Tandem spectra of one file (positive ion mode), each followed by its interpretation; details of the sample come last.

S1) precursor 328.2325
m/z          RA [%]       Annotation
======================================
89.0597      99           C4H9O2+
107.0704     4            C4H11O3+
133.0858     80           C6H13O3+
177.1119     26           C8H17O4+
195.1233     5            C8H19O5+
239.1484     5            C10H23O6+ (loss of C4H11NO)
283.1750     100          C12H27O7+ (loss of C2H7N)
328.2328     7            C14H34NO7+ precursor
Result: Tentatively CCOCCOCCOCCOCCOCCOCCO (C14H30O7, [M+NH4]+). tR 86 s.
Ranked candidates for C14H30O7 [M+NH4]+: 0.63 CCOCCOCCOCCOCCOCCOCCO; 0.37 other

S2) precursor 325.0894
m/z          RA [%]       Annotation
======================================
85.0285      90           C4H5O2+
91.0389      19           C3H7O3+
97.0284      20           C5H5O2+
102.0914     31
127.0390     36           C6H7O3+
145.0495     45           C6H9O4+
176.1281     41
192.0764     11
193.0797     11
325.0890     100          C13H18NaO8+ precursor
Result: Best ion formula, uncertain: C13H18NaO8+. Another ion of the same compound would help confirm this. tR 27 s.

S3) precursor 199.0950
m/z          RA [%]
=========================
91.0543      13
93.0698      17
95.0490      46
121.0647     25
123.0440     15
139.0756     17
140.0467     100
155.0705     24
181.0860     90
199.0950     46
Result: Fragments with one fitting formula: 155.0705 C8H11O3+, 139.0756 C8H11O2+, 123.0440 C7H7O2+, 121.0647 C8H9O+, 95.0490 C6H7O+, 93.0698 C7H9+, 91.0543 C7H7+. tR 78 s.

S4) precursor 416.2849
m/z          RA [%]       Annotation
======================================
89.0597      100          C4H9O2+
133.0858     82           C6H13O3+
177.1121     29           C8H17O4+
283.1757     4            C12H27O7+
371.2274     40           C16H35O9+ (loss of C2H7N)
416.2850     7            C18H42NO9+ precursor
Result: Ion C18H42NO9+, likely [M+NH4]+ of C18H38O9; structure open. tR 139 s.
Ranked candidates for C18H38O9 [M+NH4]+: 0.41 3,6,9,12,15,18,21,24-octaoxahexacosan-1-ol, CCOCCOCCOCCOCCOCCOCCOCCOCCO; 0.59 other

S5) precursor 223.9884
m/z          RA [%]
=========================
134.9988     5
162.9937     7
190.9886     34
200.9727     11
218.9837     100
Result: Likely metal adduct ion. tR 15 s.

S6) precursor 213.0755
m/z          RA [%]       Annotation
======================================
107.0490     51           C7H7O+
123.0442     15           C7H7O2+ (loss of C3H6O3)
135.0443     28           C8H7O2+ methylenedioxybenzyl or methoxybenzoyl
140.0467     79           C7H8O3+•
151.0389     15           C8H7O3+ (loss of C2H6O2)
155.0702     90           C8H11O3+ (piece *c1cc(OC)c(O)c(OC)c1)
163.0389     100          C9H7O3+ (loss of CH6O2)
167.0703     33           C9H11O3+ (loss of CH2O2)
195.0651     11           C10H11O4+ (loss of H2O)
213.0762     18           C10H13O5+ precursor
Result: Likely Danielone, COc1cc(C(=O)CO)cc(OC)c1O (C10H12O5, [M+H]+). tR 108 s.
Ranked candidates for C10H12O5 [M+H]+: 0.75 Danielone, COc1cc(C(=O)CO)cc(OC)c1O; 0.25 other

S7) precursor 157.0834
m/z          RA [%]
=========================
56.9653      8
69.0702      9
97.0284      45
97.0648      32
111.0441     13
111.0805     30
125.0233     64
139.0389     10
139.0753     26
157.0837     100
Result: Fragments with one fitting formula: 111.0441 C6H7O2+, 97.0284 C5H5O2+. tR 30 s.

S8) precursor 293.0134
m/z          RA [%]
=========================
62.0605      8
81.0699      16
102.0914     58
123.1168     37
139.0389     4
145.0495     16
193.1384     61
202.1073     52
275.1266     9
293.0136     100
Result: Ion formula C9H10N4NaO2S2+; adduct and structure open. Another ion of the same compound would help confirm this. tR 133 s.

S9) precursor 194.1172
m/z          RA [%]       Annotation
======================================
58.0656      17           C3H8N+
135.0440     54           C8H7O2+ (loss of C3H9N)
176.0703     3
194.1174     100          C11H16NO2+ precursor
Result: Ion C11H16NO2+, likely [M]+ of C11H16NO2; structure open. tR 98 s.
Ranked candidates for C11H16NO2 [M]+: 0.51 (4-carboxyphenyl)methyl-trimethylazanium, C[N+](C)(C)Cc1ccc(C(=O)O)cc1; 0.06 (3-carboxyphenyl)methyl-trimethylazanium, C[N+](C)(C)Cc1cccc(C(=O)O)c1; 0.43 other

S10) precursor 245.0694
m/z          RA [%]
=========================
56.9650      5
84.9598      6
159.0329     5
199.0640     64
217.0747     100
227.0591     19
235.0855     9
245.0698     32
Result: Likely metal adduct ion. tR 43 s.

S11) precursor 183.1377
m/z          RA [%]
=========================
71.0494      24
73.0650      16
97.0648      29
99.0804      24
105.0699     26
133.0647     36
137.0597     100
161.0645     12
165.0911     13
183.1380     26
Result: Ion C11H19O2+, likely [M+H]+ of C11H18O2; structure open. tR 128 s.

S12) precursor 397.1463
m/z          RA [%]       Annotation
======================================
185.0418     4            C6H10NaO5+
219.0621     1            C10H12NaO4+
234.0627     1
234.0862     14           C11H15NaO4+•
235.0939     12           C11H16NaO4+
366.1302     1
367.1353     1            C16H24NaO8+ (loss of CH2O)
397.1465     100          C17H26NaO9+ precursor
Result: [M+Na]+ of C17H26O9; a weak lead is Dihydrosyringin, COc1cc(CCCO)cc(OC)c1OC1OC(CO)C(O)C(O)C1O or something close to it. tR 123 s.
Ranked candidates for C17H26O9 [M+Na]+: 0.54 Dihydrosyringin, COc1cc(CCCO)cc(OC)c1OC1OC(CO)C(O)C(O)C1O; 0.46 other

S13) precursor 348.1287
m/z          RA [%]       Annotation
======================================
70.8833      6
84.9713      5
168.0656     11           C8H10NO3+
198.1387     6
203.0937     7
204.0775     6            C10H10N3O2+
216.0883     100          C10H10N5O+ (piece *n1cnc2c(NCc3ccco3)ncnc21)
243.0159     6
259.0840     8
303.1102     15
Result: Likely Kinetin Riboside, OCC1OC(n2cnc3c(NCc4ccco4)ncnc32)C(O)C1O (C15H17N5O5, [M+H]+). tR 29 s.
Ranked candidates for C15H17N5O5 [M+H]+: 0.80 Kinetin Riboside, OCC1OC(n2cnc3c(NCc4ccco4)ncnc32)C(O)C1O; 0.20 other

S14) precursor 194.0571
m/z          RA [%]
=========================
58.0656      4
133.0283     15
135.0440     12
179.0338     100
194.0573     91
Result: Reads as calcium adduct ion (CaC4H14N2O4+). tR 123 s.

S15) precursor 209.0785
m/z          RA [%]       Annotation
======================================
59.0496      26           C3H7O+
89.0597      19           C4H9O2+
103.0753     18           C5H11O2+
109.0648     15           C7H9O+
121.0651     13           C8H9O+ (loss of CH5NaO3)
123.0805     14           C8H11O+ (loss of CH3NaO3)
149.0597     14           C9H9O2+ (loss of H5NaO2)
149.0958     14
151.0754     18           C9H11O2+ (loss of H3NaO2)
209.0788     100          C9H14NaO4+ precursor
Result: Best ion formula, uncertain: C9H14NaO4+. This scan alone may not settle the call. tR 65 s.

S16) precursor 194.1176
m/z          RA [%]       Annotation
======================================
58.0656      15           C3H8N+
107.0490     3            C7H7O+ (loss of C4H9NO)
135.0440     54           C8H7O2+ (loss of C3H9N)
194.1175     100          C11H16NO2+ precursor
Result: Ion C11H16NO2+, likely [M]+ of C11H16NO2; structure open. tR 3 s.
Ranked candidates for C11H16NO2 [M]+: 0.52 (4-carboxyphenyl)methyl-trimethylazanium, C[N+](C)(C)Cc1ccc(C(=O)O)cc1; 0.06 (3-carboxyphenyl)methyl-trimethylazanium, C[N+](C)(C)Cc1cccc(C(=O)O)c1; 0.42 other

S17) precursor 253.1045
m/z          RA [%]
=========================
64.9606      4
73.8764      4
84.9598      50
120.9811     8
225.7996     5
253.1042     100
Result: Best ion formula, uncertain: C11H18NaO5+. This scan alone may not settle the call. tR 80 s.

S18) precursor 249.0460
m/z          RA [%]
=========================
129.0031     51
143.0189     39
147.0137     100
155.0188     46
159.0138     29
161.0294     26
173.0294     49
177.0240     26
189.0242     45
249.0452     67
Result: Mass differences fit C2H4O2 to 189.0242. tR 19 s.

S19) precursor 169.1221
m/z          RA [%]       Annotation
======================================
71.0494      22           C4H7O+ (loss of C6H10O)
79.0544      7            C6H7+ (loss of C4H10O2)
81.0700      12           C6H9+ (loss of C4H8O2)
95.0855      23           C7H11+ (loss of C3H6O2)
99.0440      100          C5H7O2+ (loss of C5H10)
123.0803     28           C8H11O+ (loss of C2H6O)
125.0596     13           C7H9O2+ (loss of C3H8)
141.0546     16
151.0754     10
169.1221     9            C10H17O2+ precursor
Result: Ion C10H17O2+, likely [M+H]+ of C10H16O2; structure open. tR 128 s.

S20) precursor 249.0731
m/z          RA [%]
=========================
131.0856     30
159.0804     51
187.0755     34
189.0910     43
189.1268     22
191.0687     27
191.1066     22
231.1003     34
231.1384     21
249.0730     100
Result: Ion formula C11H14NaO5+; adduct and structure open. Another ion of the same compound would help confirm this. tR 132 s.

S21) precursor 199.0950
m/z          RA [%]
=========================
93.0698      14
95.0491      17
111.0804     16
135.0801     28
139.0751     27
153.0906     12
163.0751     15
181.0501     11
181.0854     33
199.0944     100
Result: Mass differences fit H2O to 181.0854, 2 H2O to 163.0751, C2H4O2 to 139.0751, CH2O2 + H2O to 135.0801. Fragments with one fitting formula: 135.0801 C9H11O+, 111.0804 C7H11O+, 95.0491 C6H7O+, 93.0698 C7H9+. tR 32 s.

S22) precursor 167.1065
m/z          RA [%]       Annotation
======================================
81.0700      38           C6H9+ (loss of C4H6O2)
93.0699      31           C7H9+ (loss of C3H6O2)
107.0855     78           C8H11+ (loss of C2H4O2)
109.0648     100          C7H9O+ (loss of C3H6O)
121.0648     49           C8H9O+ (loss of C2H6O)
125.0597     43           C7H9O2+ (loss of C3H6)
125.0961     58           C8H13O+ (loss of C2H2O)
149.0598     92
149.0961     53           C10H13O+ (loss of H2O)
167.1066     93           C10H15O2+ precursor
Result: Ion C10H15O2+, likely [M+H]+ of C10H14O2; structure open. tR 51 s.

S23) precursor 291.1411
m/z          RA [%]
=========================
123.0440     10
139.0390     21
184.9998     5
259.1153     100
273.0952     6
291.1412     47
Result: Mass differences fit CH4O to 259.1153. Fragments with one fitting formula: 123.0440 C7H7O2+. Formula candidates: C11H24NaO7+ (score 0.36, explains 70%); C17H23O2S+ (score 0.08, explains 48%). tR 52 s.

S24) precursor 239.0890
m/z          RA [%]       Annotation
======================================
68.9119      5
82.9566      5
84.9600      6
89.0597      84           C4H9O2+
133.0857     30           C6H13O3+
165.0551     7            C9H9O3+ (loss of CH7NaO2)
181.0501     8
218.2720     6
221.0786     13           C10H14NaO4+ (loss of H2O)
239.0894     100          C10H16NaO5+ precursor
Result: Ion C10H16NaO5+, likely [M+Na]+ of C10H16O5; structure open. This scan alone may not settle the call. tR 62 s.

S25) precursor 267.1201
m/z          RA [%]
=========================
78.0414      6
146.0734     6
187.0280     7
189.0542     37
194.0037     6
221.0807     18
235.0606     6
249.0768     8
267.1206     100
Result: Best ion formula, uncertain: C12H20NaO5+. This scan alone may not settle the call. tR 41 s.

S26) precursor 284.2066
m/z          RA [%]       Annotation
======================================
89.0597      76           C4H9O2+
133.0858     64           C6H13O3+
151.0965     9            C6H15O4+
177.1119     9
195.1221     5            C8H19O5+ (loss of C4H11NO)
239.1488     100          C10H23O6+ (loss of C2H7N)
266.1017     5
Result: Tentatively 3,6,9,12,15-Pentaoxaheptadecan-1-ol, CCOCCOCCOCCOCCOCCO (C12H26O6, [M+NH4]+). Likely class: Organooxygen compounds. tR 38 s.
Ranked candidates for C12H26O6 [M+NH4]+: 0.55 3,6,9,12,15-Pentaoxaheptadecan-1-ol, CCOCCOCCOCCOCCOCCO; 0.45 other

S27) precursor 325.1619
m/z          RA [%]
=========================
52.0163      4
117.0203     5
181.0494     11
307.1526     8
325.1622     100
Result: Best ion formula, uncertain: C15H26NaO6+. This scan alone may not settle the call. tR 88 s.

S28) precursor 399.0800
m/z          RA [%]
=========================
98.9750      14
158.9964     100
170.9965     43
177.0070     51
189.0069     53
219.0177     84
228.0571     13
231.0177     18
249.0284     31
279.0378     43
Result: Likely metal adduct ion. tR 16 s.

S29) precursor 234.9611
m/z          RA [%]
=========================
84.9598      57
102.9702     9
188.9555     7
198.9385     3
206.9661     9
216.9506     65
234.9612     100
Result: Likely inorganic or metal-containing ion. tR 14 s.

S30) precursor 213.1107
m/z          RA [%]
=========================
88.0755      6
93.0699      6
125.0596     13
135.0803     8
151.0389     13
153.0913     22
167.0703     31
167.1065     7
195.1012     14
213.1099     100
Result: Mass differences fit H2O to 195.1012, CH2O2 to 167.1065. Fragments with one fitting formula: 167.0703 C9H11O3+, 153.0913 C9H13O2+, 135.0803 C9H11O+, 125.0596 C7H9O2+, 93.0699 C7H9+, 88.0755 C4H10NO+. tR 84 s.

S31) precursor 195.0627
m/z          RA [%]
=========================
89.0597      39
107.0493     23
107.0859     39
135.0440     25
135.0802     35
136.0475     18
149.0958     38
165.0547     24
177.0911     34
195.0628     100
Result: Fragments with one fitting formula: 89.0597 C4H9O2+. Commonly read as 89.0597 (polyethylene glycol unit), though other structures fit. tR 55 s.

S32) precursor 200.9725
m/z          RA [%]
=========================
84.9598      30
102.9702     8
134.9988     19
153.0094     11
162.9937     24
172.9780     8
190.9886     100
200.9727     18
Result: Reads as calcium adduct ion (CaC8H3NO3+). tR 14 s.

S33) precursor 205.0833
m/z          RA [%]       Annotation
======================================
144.0807     6
145.0648     6            C10H9O+ (loss of H5NaO2)
146.0600     34
147.0416     90           C7H8NaO2+ (loss of C3H6O)
173.0599     4
188.0706     45
205.0835     100          C10H14NaO3+ precursor
Result: Best ion formula, uncertain: C10H14NaO3+. This scan alone may not settle the call. tR 58 s.

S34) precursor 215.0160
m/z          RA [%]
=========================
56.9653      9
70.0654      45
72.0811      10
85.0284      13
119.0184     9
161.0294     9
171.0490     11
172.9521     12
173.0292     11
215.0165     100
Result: Fragments with one fitting formula: 85.0284 C4H5O2+. tR 22 s.

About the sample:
Source: Homo sapiens
Mass spectrometer: Q Exactive
Study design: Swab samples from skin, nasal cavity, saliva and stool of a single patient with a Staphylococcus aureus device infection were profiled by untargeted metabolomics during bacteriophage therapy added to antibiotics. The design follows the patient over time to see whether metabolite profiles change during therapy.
Material: nasal cavity swab
Clinical group: Staphylococcus aureus device infection
Time: day 7
Treatment: bacteriophage therapy with antibiotics
Method: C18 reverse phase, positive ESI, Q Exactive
Extract: ethanol-water (1:1)
Title: Bacteriophage
